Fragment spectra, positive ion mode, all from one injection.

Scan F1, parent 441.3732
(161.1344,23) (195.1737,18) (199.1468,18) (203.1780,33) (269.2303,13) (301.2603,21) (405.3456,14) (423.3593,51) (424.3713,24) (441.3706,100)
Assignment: Best ion formula, uncertain: C30H49O2+. Retention 5.6 min.

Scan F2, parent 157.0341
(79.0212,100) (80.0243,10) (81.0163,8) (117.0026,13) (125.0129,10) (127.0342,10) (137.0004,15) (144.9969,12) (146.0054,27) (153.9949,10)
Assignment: Best ion formula, uncertain: C4H13O2S2+. This scan alone may not settle the call. Retention 5.6 min.
Peak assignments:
m/z 79.0212 C2H7OS+ loss of C2H6OS

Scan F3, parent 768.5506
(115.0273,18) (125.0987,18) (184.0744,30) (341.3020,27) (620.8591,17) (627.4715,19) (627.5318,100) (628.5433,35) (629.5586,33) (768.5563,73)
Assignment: Best ion formula, uncertain: C43H79NO8P+. Retention 6.2 min.

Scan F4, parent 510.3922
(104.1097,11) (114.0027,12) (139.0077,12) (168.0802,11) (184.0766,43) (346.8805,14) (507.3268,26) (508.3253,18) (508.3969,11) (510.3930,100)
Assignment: Best ion formula, uncertain: C26H57NO6P+. Much of the strong signal is not assigned to this ion. Retention 5.7 min.

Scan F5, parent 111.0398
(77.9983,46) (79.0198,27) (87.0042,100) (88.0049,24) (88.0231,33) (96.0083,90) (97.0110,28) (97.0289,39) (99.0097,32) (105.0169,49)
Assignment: No annotation. Retention 5.8 min.

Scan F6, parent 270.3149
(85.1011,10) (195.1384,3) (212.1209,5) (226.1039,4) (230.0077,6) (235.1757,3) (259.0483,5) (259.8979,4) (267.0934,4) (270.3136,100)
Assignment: Composition C18H40N+; not identified further. Retention 5.6 min.

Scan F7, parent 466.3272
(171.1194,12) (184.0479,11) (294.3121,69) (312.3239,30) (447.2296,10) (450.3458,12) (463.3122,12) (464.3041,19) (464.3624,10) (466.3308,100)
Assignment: Composition C23H49NO6P+; not identified further. This scan alone may not settle the call. Retention 5.8 min.

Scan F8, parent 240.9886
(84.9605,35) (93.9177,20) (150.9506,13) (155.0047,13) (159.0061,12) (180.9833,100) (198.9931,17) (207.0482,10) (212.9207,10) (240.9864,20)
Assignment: Likely inorganic or metal-containing ion. This scan alone may not settle the call. Retention 5.6 min.

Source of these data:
Sample origin: Mus musculus
MS platform: maXis
Run details: health: autism spectrum disorder model
Study: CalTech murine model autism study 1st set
